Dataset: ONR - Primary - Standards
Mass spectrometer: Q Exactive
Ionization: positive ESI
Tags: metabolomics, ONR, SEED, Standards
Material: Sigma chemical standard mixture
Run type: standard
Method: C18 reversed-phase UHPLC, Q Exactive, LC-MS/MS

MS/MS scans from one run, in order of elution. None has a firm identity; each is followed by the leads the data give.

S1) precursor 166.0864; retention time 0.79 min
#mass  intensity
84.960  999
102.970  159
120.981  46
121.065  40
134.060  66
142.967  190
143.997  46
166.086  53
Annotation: The ion is C9H12NO2+. Some main peaks are unassigned, so the spectrum may be mixed.

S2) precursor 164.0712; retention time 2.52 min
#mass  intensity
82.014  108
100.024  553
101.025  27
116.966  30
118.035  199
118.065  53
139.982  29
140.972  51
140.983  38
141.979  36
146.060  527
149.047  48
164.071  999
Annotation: Ion C9H10NO2+, likely [M+H]+ of C9H9NO2; structure open.

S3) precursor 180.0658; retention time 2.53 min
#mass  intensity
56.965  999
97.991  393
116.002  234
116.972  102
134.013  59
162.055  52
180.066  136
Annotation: Probably not a sample metabolite as such: calcium adduct ion, CaC3H14N3O3+.
